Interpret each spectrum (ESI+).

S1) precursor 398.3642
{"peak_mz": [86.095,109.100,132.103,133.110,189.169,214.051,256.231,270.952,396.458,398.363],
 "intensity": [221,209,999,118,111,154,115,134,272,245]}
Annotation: Tentatively 4-methyl-2-(octadecanoylamino)pentanoic acid, CCCCCCCCCCCCCCCCCC(=O)NC(CC(C)C)C(=O)O or a related isomer (C24H47NO3, [M+H]+). It comes off at 670 s.

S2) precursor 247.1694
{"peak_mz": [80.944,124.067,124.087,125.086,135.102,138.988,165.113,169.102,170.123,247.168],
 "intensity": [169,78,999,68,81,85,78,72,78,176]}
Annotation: Best ion formula, uncertain: C16H23O2+. A better scan would help confirm this. It comes off at 773 s.

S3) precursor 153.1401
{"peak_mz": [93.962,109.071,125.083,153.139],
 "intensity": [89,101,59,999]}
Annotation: Best ion formula, uncertain: C9H17N2+. A better scan would help confirm this. It comes off at 833 s.

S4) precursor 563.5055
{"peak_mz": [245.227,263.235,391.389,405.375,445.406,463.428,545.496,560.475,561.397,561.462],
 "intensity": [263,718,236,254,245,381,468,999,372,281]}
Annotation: Best ion formula, uncertain: C36H67O4+. It comes off at 785 s.

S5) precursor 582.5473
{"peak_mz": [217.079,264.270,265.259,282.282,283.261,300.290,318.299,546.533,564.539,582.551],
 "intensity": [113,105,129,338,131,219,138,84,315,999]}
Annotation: The ion is C36H72NO4+. It comes off at 805 s.

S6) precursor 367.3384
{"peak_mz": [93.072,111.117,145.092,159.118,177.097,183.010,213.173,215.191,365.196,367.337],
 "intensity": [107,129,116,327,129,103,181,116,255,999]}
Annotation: Best ion formula, uncertain: C27H43+. A better scan would help confirm this. It comes off at 648 s.

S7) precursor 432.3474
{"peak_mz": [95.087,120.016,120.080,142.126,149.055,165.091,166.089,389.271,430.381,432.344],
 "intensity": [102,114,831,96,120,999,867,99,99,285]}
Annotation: The ion is C27H46NO3+. A better scan would help confirm this. It comes off at 668 s.

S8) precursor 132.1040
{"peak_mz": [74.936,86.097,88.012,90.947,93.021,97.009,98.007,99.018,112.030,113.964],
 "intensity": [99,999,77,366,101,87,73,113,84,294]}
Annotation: By mass alone: 86.097 C5H12N+. Often a marker: 86.097 (leucine or isoleucine immonium); isomers are possible. Formula: undetermined. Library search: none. It comes off at 901 s.

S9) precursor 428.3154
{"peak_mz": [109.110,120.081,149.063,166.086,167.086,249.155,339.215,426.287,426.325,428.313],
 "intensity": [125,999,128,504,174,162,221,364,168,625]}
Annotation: By mass alone: 120.081 C8H10N+. Often a marker: 120.081 (phenylalanine immonium); isomers are possible. Formula: undetermined. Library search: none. It comes off at 597 s.

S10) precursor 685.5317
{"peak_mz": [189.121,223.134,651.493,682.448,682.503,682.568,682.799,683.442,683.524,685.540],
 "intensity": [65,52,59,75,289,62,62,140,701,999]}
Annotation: Formula: undetermined. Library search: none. It comes off at 791 s.

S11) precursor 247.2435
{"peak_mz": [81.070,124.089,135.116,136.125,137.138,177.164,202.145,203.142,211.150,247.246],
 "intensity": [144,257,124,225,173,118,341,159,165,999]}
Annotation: By mass alone: 81.070 C6H9+. Formula: undetermined. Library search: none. It comes off at 626 s.

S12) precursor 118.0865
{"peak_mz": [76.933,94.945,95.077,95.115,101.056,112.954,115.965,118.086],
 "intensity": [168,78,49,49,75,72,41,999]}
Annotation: Best ion formula, uncertain: C5H12NO2+. A better scan would help confirm this. It comes off at 880 s.

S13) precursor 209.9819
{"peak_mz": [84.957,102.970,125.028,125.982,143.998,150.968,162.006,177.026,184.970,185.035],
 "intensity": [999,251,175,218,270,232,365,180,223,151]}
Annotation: Formula: undetermined. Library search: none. It comes off at 900 s.

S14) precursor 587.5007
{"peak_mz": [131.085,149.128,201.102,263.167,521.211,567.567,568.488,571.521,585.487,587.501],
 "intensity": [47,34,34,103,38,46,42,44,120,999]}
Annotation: By mass alone: 149.128 C6H17N2O2+. Formula: undetermined. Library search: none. It comes off at 857 s.

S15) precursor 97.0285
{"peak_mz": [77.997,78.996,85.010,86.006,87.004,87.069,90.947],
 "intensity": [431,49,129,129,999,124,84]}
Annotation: Best ion formula, uncertain: C5H5O2+. A better scan would help confirm this. It comes off at 890 s.

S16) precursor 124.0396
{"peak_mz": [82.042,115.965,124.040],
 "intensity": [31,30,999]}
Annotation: Best ion formula, uncertain: C6H6NO2+. A better scan would help confirm this. Estimated probability 0.81. It comes off at 638 s.

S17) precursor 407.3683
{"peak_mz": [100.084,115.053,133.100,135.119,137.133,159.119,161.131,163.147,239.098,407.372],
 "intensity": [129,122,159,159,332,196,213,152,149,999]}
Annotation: Best ion formula, uncertain: C30H47+. It comes off at 659 s.

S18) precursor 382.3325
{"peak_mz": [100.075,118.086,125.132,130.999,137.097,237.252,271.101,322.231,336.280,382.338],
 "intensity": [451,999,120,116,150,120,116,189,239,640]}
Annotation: By mass alone: 125.132 C9H17+, 118.086 C5H12NO2+. Formula: undetermined. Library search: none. It comes off at 613 s.

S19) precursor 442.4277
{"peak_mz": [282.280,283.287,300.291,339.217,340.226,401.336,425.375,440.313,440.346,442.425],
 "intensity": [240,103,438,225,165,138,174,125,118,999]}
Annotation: Best ion formula, uncertain: C27H56NO3+. It comes off at 599 s.

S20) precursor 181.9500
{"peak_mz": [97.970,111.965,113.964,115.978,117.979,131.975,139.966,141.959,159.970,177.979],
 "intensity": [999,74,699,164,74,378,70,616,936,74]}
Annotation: Reads as inorganic or metal-containing ion. Estimated probability 0.80. It comes off at 899 s.

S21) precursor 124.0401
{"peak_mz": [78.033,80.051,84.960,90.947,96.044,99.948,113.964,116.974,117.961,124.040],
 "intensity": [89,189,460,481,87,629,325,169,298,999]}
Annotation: Reads as inorganic or metal-containing ion. Estimated probability 0.80. It comes off at 897 s.

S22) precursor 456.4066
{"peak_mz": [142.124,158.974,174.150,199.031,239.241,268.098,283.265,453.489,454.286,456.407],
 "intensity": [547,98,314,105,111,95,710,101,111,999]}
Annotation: Best ion formula, uncertain: C27H54NO4+. Estimated probability 0.81. It comes off at 725 s.
Peak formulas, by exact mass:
  456.407 precursor
  283.265 C18H35O2+
  174.150 C9H20NO2+
  142.124 C8H16NO+

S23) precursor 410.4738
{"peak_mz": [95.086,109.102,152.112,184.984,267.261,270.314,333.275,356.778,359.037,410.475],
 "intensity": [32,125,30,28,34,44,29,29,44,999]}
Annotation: Best ion formula, uncertain: C28H60N+. It comes off at 698 s.

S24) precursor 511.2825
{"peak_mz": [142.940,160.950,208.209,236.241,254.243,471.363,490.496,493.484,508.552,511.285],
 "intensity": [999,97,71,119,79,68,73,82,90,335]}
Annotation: Formula: undetermined. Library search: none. It comes off at 790 s.

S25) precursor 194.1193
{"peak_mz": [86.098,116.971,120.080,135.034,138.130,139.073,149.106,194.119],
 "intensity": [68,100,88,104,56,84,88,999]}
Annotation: Best ion formula, uncertain: C11H16NO2+. A better scan would help confirm this. It comes off at 608 s.

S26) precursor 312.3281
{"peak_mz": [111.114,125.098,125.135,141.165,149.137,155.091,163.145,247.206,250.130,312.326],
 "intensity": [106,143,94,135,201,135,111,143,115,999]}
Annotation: Best ion formula, uncertain: C20H42NO+. A better scan would help confirm this. It comes off at 741 s.

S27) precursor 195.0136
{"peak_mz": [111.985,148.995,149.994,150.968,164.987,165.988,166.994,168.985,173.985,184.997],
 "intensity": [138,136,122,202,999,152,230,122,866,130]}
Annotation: Reads as inorganic or metal-containing ion. Estimated probability 0.65. It comes off at 899 s.

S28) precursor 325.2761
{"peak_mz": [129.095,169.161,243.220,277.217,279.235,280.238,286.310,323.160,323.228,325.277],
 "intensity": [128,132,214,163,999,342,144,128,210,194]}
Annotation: The ion is C20H37O3+. A better scan would help confirm this. Much of the strong signal is not assigned to this ion. It comes off at 615 s.

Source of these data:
Organism or sample type: Mus musculus
MS platform: maXis
This injection: genotype: Rag1 knockout; antibiotics: none; treatment: high-fat diet; method: reverse phase C18, ESI positive, maXis Impact HD; material: feces; time: 11 months; strain: C57Bl/6; health: NASH, obese, no b or t cells; extract: ethanol-water (9:1)
Title: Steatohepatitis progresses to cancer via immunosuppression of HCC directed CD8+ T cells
